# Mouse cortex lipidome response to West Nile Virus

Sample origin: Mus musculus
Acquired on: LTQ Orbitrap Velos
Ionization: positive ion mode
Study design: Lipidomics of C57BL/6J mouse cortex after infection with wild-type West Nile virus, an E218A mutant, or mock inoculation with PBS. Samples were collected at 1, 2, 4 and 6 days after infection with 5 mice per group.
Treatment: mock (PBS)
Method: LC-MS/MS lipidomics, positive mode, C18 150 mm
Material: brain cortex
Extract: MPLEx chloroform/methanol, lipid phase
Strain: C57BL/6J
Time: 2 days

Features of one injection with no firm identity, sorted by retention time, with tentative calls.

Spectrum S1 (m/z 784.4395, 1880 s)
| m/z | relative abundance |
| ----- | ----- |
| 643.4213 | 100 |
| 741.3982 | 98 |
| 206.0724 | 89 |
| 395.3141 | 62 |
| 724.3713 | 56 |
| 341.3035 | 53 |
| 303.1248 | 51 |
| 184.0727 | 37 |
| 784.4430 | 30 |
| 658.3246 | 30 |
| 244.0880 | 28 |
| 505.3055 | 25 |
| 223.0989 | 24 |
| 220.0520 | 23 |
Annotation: Losses from the precursor: C2H8NO4P to 643.4213. Formula: undetermined. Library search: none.

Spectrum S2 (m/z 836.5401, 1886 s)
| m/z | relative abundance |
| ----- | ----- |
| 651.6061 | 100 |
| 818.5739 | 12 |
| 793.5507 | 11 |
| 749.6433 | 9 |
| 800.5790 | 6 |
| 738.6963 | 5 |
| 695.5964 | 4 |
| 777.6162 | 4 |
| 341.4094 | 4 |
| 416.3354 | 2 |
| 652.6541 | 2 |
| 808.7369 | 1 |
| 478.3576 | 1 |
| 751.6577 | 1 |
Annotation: Ion formula C46H79NO10P+; adduct and structure open. Class: Glycerophospholipids. A better scan would help confirm this.
Assigned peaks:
  651.6061 C45H79O2+

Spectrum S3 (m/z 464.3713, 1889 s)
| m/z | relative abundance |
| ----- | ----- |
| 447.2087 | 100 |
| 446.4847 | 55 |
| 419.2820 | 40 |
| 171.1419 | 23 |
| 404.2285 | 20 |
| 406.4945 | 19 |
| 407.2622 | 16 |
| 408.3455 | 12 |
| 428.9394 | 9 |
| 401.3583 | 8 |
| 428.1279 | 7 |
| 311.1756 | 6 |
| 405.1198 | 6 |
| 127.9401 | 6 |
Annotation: Tentative composition C28H50NO4+. Much of the strong signal is not assigned to this ion.

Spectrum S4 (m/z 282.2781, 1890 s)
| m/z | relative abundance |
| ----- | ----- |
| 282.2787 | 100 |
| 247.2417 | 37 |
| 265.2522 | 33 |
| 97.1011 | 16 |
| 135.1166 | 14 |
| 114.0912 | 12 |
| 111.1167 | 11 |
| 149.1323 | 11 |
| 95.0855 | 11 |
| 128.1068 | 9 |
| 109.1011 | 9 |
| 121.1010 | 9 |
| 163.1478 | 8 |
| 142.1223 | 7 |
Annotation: A weak lead: FA 18:1 amide, C18H35NO, [M+H]+.
Assigned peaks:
  282.2787 C18H36NO+ precursor
  265.2522 C18H33O+
  247.2417 C18H31+
  149.1323 C11H17+
  142.1223 C8H16NO+
  135.1166 C10H15+
  128.1068 C7H14NO+
  121.1010 C9H13+
  114.0912 C6H12NO+
  111.1167 C8H15+
  109.1011 C8H13+
  97.1011 C7H13+
  95.0855 C7H11+

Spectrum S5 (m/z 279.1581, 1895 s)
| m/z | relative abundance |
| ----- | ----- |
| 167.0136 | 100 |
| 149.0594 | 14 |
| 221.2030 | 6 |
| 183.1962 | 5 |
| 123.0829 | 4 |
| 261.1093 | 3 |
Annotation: Ion formula C16H23O4+; adduct and structure open. A better scan would help confirm this. Much of the strong signal is not assigned to this ion.

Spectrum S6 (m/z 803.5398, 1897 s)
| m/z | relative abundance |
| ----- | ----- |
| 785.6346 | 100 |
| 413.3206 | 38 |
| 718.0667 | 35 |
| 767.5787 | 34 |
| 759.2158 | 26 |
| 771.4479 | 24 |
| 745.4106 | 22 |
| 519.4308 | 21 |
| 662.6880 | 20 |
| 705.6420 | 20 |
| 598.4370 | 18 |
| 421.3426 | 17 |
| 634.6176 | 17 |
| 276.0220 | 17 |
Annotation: Tentative composition C48H76NaO8+. A better scan would help confirm this.

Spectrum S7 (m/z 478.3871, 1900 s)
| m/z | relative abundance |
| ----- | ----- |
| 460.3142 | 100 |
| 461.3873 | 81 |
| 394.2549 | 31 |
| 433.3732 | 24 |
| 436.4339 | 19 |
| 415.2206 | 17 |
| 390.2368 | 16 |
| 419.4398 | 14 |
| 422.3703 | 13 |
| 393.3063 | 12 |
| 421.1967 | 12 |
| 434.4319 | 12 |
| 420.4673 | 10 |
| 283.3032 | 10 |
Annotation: Tentative composition C29H52NO4+.

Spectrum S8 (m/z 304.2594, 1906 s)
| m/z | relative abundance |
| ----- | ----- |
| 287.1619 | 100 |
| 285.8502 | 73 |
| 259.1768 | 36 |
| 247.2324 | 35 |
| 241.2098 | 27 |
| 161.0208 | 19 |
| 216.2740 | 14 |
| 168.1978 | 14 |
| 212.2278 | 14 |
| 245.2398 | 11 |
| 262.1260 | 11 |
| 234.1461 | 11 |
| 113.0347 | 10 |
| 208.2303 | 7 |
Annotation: Ion formula C18H35NNaO+; adduct and structure open. Another ion of the same compound would help confirm this.

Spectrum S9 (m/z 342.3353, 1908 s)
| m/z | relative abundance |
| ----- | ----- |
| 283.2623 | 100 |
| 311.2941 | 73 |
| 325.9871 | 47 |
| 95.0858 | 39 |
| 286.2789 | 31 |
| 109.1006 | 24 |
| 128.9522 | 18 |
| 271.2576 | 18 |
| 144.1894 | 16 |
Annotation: Tentative composition C21H44NO2+.
Assigned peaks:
  311.2941 C20H39O2+
  283.2623 C18H35O2+
  109.1006 C8H13+
  95.0858 C7H11+

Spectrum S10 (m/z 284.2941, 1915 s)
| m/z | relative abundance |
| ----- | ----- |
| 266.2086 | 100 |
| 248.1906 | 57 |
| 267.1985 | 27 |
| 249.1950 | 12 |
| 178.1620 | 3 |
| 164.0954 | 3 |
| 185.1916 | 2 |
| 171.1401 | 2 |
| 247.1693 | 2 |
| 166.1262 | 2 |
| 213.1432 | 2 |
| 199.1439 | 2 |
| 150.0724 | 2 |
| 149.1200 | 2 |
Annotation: Tentative composition C18H38NO+. Much of the strong signal is not assigned to this ion.

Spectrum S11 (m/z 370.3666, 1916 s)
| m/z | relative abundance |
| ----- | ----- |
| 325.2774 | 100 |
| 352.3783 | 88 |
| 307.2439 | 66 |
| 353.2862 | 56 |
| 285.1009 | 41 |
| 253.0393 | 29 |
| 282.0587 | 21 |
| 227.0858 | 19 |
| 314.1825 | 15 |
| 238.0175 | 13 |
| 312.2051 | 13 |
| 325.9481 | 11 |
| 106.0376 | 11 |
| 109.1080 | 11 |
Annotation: Tentative composition C23H48NO2+. Much of the strong signal is not assigned to this ion.

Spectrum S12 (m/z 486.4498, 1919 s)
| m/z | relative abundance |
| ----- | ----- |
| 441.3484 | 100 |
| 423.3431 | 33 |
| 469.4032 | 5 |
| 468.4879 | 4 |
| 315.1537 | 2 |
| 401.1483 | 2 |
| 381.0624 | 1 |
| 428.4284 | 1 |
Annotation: Tentative composition C29H60NO4+. A better scan would help confirm this. Much of the strong signal is not assigned to this ion.

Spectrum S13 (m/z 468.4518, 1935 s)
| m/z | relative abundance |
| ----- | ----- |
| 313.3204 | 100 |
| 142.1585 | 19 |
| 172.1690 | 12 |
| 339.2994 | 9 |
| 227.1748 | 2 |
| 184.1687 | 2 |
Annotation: Tentative composition C28H58N3O2+. Class: Carboxylic acids and derivatives.
Assigned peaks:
  339.2994 C20H39N2O2+
  313.3204 C19H41N2O+
  172.1690 C10H22NO+
  142.1585 C9H20N+

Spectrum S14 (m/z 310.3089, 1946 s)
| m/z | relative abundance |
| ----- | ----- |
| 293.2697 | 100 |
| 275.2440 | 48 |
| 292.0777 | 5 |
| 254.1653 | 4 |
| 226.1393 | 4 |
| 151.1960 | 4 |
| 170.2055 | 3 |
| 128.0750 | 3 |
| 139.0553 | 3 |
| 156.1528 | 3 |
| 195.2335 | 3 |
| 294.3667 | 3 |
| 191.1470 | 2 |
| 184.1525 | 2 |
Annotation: Tentative composition C20H40NO+.

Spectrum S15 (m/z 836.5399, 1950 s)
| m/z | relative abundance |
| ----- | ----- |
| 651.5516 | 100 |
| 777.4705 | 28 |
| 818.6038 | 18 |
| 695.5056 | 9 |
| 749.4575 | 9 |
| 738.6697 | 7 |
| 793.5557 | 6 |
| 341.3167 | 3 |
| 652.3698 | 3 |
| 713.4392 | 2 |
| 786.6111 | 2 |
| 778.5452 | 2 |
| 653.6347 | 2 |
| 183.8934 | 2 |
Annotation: Ion formula C46H79NO10P+; adduct and structure open. Class: Glycerophospholipids. A better scan would help confirm this.
Assigned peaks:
  777.4705 C43H70O10P+
  651.5516 C40H75O6+

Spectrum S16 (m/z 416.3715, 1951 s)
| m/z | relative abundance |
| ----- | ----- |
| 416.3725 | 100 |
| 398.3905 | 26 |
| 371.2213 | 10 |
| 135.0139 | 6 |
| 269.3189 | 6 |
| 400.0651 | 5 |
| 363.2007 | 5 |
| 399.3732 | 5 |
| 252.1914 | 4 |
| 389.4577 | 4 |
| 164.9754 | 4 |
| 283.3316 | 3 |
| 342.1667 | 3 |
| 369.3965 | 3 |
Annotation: Tentative composition C24H50NO4+. A better scan would help confirm this.

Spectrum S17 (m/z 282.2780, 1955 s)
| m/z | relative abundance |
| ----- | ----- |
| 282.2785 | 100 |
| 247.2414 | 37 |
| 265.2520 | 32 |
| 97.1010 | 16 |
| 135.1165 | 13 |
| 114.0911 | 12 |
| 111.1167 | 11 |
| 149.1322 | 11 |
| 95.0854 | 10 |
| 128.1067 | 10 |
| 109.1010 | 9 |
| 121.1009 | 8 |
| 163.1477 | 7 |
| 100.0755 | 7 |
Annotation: A weak lead: FA 18:1 amide, C18H35NO, [M+H]+.
Assigned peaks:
  282.2785 C18H36NO+ precursor
  265.2520 C18H33O+
  247.2414 C18H31+
  149.1322 C11H17+
  135.1165 C10H15+
  128.1067 C7H14NO+
  121.1009 C9H13+
  114.0911 C6H12NO+
  111.1167 C8H15+
  109.1010 C8H13+
  100.0755 C5H10NO+
  97.1010 C7H13+
  95.0854 C7H11+

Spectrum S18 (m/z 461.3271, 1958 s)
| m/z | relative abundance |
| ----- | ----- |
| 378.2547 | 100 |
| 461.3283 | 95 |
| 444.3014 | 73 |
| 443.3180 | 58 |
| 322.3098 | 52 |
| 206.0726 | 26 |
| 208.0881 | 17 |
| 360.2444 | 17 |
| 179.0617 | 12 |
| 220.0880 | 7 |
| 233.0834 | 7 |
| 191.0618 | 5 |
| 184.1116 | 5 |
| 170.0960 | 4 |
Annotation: Losses from the precursor: NH3 to 444.3014, H2O to 443.3180. Tentative formulas, best first: C28H46ClN2O+, score 0.58. Top candidate: [M+H]+ of C28H45ClN2O. Under C28H46ClN2O+: fragments: 444.3014 C28H43ClNO+, 443.3180 C28H44ClN2+, 378.2547 C23H37ClNO+, 360.2444 C23H35ClN+, 322.3098 C21H40NO+, 233.0834 C13H14ClN2+, 220.0880 C13H15ClN+, 208.0881 C12H15ClN+, 206.0726 C12H13ClN+, 191.0618 C12H12Cl+, 184.1116 C13H14N+, 179.0617 C11H12Cl+, 170.0960 C12H12N+. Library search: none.

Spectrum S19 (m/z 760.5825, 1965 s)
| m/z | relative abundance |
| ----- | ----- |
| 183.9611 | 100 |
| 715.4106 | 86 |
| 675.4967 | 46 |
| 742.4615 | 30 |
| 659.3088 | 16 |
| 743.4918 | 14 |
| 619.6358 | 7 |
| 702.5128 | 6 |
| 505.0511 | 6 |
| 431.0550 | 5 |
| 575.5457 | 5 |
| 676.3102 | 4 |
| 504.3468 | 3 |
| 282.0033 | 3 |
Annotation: Ion formula C42H83NO8P+; adduct and structure open. A better scan would help confirm this. Much of the strong signal is not assigned to this ion.

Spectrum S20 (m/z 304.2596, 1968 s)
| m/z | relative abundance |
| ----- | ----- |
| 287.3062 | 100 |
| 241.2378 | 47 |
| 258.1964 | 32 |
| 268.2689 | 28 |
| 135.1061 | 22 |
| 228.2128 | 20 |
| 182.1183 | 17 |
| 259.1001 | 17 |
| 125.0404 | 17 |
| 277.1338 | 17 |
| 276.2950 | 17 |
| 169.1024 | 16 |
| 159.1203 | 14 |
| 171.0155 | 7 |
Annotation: Tentative composition C18H35NNaO+. Another ion of the same compound would help confirm this.

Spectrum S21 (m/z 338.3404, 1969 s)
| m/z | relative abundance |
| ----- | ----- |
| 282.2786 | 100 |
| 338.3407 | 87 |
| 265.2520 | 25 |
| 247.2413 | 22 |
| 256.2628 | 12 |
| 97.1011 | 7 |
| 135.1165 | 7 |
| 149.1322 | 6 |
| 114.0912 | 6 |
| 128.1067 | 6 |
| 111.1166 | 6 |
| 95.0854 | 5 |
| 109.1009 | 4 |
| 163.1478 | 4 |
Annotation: C22H44NO+; most likely C22H43NO as [M+H]+. No structure assigned.
Candidates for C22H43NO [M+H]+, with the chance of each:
  N-tert-butyloctadec-9-enamide, CCCCCCCCC=CCCCCCCCC(=O)NC(C)(C)C (0.12)
  not listed (0.88)
Assigned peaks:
  338.3407 C22H44NO+ precursor
  282.2786 C18H36NO+
  265.2520 C18H33O+
  256.2628 C16H34NO+
  163.1478 C12H19+
  149.1322 C11H17+
  135.1165 C10H15+
  128.1067 C7H14NO+
  114.0912 C6H12NO+
  111.1166 C8H15+
  109.1009 C8H13+
  97.1011 C7H13+
  95.0854 C7H11+

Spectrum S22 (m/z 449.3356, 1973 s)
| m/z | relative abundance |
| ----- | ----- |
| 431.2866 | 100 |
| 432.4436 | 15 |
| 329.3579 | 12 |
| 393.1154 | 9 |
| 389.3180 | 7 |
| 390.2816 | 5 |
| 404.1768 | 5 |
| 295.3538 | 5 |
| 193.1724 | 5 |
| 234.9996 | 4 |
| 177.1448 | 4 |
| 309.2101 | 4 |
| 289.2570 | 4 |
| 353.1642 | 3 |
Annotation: Tentative composition C26H45N2O4+. A better scan would help confirm this. Much of the strong signal is not assigned to this ion.

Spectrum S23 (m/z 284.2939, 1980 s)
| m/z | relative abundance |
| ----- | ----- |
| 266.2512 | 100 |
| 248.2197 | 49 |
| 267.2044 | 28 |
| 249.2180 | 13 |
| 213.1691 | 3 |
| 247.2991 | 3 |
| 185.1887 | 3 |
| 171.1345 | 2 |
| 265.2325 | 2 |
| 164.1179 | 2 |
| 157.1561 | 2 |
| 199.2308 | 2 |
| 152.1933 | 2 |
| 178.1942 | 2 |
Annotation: Tentative composition C18H38NO+. Much of the strong signal is not assigned to this ion.

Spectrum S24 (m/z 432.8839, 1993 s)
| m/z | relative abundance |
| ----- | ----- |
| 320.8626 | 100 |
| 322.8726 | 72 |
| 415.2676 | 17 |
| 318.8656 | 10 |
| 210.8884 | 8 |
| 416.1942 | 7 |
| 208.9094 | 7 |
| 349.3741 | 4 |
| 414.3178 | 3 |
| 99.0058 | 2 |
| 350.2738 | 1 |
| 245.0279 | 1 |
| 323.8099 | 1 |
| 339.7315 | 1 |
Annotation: Likely inorganic or metal-containing ion. A better scan would help confirm this.

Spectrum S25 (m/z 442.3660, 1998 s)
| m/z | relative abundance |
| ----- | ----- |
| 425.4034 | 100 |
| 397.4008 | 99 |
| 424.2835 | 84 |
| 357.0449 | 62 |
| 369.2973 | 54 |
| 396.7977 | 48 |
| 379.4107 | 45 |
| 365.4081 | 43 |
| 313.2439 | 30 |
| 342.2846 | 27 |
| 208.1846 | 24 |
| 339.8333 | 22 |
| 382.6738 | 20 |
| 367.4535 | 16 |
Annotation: Tentative composition C29H48NO2+. A better scan would help confirm this. Much of the strong signal is not assigned to this ion.

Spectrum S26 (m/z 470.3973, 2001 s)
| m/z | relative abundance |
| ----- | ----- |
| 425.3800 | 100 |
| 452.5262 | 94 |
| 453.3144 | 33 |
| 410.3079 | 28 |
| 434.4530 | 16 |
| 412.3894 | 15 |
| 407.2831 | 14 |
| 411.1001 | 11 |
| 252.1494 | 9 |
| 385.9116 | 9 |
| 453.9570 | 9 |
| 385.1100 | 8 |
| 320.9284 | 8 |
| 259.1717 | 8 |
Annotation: Tentative composition C31H52NO2+. A better scan would help confirm this.

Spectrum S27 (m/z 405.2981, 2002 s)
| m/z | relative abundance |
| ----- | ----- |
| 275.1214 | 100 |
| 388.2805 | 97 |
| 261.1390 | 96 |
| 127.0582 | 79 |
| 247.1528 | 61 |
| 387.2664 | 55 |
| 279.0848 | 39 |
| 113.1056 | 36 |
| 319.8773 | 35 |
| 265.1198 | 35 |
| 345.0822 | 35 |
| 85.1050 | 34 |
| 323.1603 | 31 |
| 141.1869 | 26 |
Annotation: Tentative composition C25H41O4+. A better scan would help confirm this. Much of the strong signal is not assigned to this ion.

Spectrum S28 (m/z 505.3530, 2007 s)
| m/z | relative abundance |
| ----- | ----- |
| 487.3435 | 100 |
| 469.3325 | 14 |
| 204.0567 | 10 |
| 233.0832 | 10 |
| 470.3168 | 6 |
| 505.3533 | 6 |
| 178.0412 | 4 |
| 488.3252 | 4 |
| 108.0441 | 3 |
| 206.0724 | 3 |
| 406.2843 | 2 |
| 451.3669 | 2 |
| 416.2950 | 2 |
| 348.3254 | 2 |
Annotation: Tentative composition C30H50ClN2O2+. Another ion of the same compound would help confirm this.
Assigned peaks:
  505.3533 C30H50ClN2O2+ precursor
  487.3435 C30H48ClN2O+
  470.3168 C30H45ClNO+
  469.3325 C30H46ClN2+
  233.0832 C13H14ClN2+
  204.0567 C12H11ClN+
  178.0412 C10H9ClN+

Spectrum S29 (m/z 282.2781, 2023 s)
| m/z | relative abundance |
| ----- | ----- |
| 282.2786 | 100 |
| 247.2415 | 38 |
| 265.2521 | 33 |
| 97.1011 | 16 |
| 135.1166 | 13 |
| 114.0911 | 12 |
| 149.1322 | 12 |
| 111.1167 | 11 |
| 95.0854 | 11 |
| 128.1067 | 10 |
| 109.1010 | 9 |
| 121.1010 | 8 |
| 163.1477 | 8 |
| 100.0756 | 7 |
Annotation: A weak lead: FA 18:1 amide, C18H35NO, [M+H]+.
Assigned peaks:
  282.2786 C18H36NO+ precursor
  265.2521 C18H33O+
  247.2415 C18H31+
  149.1322 C11H17+
  135.1166 C10H15+
  128.1067 C7H14NO+
  121.1010 C9H13+
  114.0911 C6H12NO+
  111.1167 C8H15+
  109.1010 C8H13+
  100.0756 C5H10NO+
  97.1011 C7H13+
  95.0854 C7H11+
